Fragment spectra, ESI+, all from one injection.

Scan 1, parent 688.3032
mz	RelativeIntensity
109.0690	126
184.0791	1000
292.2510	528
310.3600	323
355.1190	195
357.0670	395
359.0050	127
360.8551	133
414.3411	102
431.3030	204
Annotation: No formula scored well. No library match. RT = 22.3 min

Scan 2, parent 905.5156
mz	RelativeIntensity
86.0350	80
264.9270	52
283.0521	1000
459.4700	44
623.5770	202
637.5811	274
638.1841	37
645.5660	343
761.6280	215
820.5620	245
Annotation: Probably PI 38:6, C47H79O13P, as [M+Na]+. Another ion of the same compound would help confirm this. RT = 22.3 min

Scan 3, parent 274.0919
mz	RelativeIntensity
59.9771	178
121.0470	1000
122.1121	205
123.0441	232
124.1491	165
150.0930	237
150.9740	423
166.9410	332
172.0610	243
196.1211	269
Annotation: No formula scored well. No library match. RT = 22.3 min

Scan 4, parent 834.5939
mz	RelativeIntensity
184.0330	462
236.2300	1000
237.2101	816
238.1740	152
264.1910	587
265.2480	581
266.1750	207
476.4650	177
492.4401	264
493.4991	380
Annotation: Best ion formula, uncertain: C44H84NO13+. This scan alone may not settle the call. RT = 22.3 min

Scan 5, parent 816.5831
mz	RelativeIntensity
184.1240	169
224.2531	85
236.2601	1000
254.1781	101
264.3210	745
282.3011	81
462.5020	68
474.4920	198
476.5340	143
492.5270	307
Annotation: Best ion formula, uncertain: C44H82NO12+. This scan alone may not settle the call. Some main peaks are unassigned, so the spectrum may be mixed. RT = 22.3 min

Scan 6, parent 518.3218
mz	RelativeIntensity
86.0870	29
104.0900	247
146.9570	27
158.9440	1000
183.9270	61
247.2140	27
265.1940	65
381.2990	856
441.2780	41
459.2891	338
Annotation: Best ion formula, uncertain: C24H50NNaO7P+. This scan alone may not settle the call. RT = 22.3 min.
Peaks: 381.2990 C23H41O4+ | 265.1940 C20H25+

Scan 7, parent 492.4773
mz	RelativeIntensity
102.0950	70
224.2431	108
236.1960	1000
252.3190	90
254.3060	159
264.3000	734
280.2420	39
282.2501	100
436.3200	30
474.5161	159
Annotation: Best ion formula, uncertain: C32H62NO2+. This scan alone may not settle the call. Some main peaks are unassigned, so the spectrum may be mixed. RT = 22.3 min

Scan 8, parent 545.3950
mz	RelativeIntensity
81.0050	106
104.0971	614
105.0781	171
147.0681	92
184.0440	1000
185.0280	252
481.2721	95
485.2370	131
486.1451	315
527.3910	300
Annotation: Best ion formula, uncertain: C32H53N2O5+. Some main peaks are unassigned, so the spectrum may be mixed. RT = 22.3 min

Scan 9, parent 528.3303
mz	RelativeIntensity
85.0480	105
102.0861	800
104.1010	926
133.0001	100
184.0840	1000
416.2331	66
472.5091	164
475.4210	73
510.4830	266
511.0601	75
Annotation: Best ion formula, uncertain: C24H51NO9P+. Another ion of the same compound would help confirm this. Some main peaks are unassigned, so the spectrum may be mixed. RT = 22.3 min

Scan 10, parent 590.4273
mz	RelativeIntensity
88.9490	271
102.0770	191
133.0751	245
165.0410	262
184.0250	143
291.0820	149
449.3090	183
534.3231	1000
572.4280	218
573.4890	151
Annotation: No formula scored well. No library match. RT = 22.3 min

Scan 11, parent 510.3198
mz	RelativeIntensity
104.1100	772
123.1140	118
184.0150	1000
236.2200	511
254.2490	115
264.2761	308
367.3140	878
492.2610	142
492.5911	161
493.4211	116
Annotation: Best ion formula, uncertain: C24H49NO8P+. RT = 22.3 min

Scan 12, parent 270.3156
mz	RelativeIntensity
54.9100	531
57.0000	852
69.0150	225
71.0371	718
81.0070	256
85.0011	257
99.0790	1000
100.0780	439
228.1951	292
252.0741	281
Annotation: Best ion formula, uncertain: C18H40N+. Some main peaks are unassigned, so the spectrum may be mixed. RT = 22.3 min

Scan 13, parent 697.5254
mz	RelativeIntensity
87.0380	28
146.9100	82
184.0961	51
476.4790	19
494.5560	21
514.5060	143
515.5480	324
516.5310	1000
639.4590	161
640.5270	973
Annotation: Likely inorganic or metal-containing ion. RT = 22.3 min

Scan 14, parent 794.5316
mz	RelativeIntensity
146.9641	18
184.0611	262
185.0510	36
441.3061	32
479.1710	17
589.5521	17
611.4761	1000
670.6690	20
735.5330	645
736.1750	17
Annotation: Probably PC 34:3;O, C42H78NO9P, as [M+Na]+. This scan alone may not settle the call. RT = 22.3 min

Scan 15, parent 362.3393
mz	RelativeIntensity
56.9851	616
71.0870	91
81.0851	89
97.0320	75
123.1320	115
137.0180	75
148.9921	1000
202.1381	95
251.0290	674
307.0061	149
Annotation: Best ion formula, uncertain: C22H45NNaO+. Another ion of the same compound would help confirm this. Some main peaks are unassigned, so the spectrum may be mixed. RT = 22.3 min

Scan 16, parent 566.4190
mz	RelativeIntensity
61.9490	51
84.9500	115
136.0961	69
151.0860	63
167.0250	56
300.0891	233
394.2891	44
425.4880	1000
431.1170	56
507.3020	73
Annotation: Best ion formula, uncertain: C29H61NO7P+. Some main peaks are unassigned, so the spectrum may be mixed. RT = 22.3 min

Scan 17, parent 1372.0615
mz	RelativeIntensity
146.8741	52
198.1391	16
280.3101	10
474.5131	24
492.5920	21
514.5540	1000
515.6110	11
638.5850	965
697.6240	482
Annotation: Best ion formula, uncertain: C74H150N4NaO12P2+. Another ion of the same compound would help confirm this. Some main peaks are unassigned, so the spectrum may be mixed. RT = 22.4 min

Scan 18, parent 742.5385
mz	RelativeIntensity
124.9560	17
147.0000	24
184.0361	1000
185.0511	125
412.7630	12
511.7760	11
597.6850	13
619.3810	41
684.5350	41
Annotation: C41H77NO8P+; most likely C41H76NO8P as [M+H]+. No structure assigned. Likely class: Glycerophospholipids. RT = 22.4 min.
Peaks: 184.0361 C4H11NO5P+

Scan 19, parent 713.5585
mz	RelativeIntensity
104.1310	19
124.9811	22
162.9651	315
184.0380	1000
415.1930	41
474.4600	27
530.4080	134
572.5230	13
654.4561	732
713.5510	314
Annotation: Probably SM 35:3;O2, C40H77N2O6P, as [M+H]+. This scan alone may not settle the call. RT = 22.4 min.
Peaks: 713.5510 C40H78N2O6P+ (precursor) | 184.0380 C11H6NO2+ | 162.9651 C3H2NO5P+•

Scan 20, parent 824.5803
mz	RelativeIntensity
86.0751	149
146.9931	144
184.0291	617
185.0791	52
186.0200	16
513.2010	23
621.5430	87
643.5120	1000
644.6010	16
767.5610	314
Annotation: Best ion formula, uncertain: C46H83NO9P+. This scan alone may not settle the call. RT = 22.4 min

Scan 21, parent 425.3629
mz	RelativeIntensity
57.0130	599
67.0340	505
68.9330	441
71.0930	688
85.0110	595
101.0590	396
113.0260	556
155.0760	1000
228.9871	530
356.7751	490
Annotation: No formula scored well. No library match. RT = 22.4 min

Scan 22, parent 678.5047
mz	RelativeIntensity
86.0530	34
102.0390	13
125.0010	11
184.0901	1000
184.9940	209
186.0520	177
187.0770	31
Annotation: Composition C36H73NO8P+; not identified further. This scan alone may not settle the call. RT = 22.4 min

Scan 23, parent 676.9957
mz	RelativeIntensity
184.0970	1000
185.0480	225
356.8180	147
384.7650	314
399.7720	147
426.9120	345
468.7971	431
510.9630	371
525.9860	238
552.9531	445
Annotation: Likely inorganic or metal-containing ion. RT = 22.4 min

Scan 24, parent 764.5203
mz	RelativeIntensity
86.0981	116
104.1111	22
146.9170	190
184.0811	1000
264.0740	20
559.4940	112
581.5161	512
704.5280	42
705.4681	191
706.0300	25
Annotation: Best ion formula, uncertain: C41H76NNaO8P+. RT = 22.4 min

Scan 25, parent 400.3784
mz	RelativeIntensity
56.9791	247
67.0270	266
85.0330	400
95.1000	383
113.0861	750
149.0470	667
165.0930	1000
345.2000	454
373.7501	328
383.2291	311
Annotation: Best ion formula, uncertain: C24H50NO3+. Some main peaks are unassigned, so the spectrum may be mixed. RT = 22.4 min

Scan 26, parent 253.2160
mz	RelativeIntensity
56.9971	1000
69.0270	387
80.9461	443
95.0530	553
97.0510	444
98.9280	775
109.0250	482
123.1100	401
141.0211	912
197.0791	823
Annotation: Best ion formula, uncertain: C16H29O2+. Some main peaks are unassigned, so the spectrum may be mixed. RT = 22.4 min

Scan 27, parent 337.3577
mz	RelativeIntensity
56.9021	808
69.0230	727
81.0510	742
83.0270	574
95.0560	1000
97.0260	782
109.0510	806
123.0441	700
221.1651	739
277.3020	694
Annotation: Best ion formula, uncertain: C22H45N2+. Some main peaks are unassigned, so the spectrum may be mixed. RT = 22.5 min

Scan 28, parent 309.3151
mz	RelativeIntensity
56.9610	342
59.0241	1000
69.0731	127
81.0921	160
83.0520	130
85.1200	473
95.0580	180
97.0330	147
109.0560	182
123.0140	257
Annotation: Best ion formula, uncertain: C21H41O+. This scan alone may not settle the call. Some main peaks are unassigned, so the spectrum may be mixed. RT = 22.5 min

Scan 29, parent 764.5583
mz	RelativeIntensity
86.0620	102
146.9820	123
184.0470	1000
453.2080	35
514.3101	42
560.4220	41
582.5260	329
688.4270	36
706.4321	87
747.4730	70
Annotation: Best ion formula, uncertain: C44H79NO7P+. Some main peaks are unassigned, so the spectrum may be mixed. RT = 22.5 min

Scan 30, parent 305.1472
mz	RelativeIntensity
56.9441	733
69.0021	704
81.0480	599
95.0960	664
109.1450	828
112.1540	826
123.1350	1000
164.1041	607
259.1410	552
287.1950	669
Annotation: Precursor loses CH2O2 to 259.1410. No formula scored well. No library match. RT = 22.5 min

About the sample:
Source: Homo sapiens
Instrument: Orbitrap Eclipse
Preparation in this study: NIST SRM 1950 plasma lipid extract, capillary nanoLC, nanoelectrospray, Orbitrap Eclipse; data-dependent MS/MS acquired in Orbitrap or linear ion trap.
Sample: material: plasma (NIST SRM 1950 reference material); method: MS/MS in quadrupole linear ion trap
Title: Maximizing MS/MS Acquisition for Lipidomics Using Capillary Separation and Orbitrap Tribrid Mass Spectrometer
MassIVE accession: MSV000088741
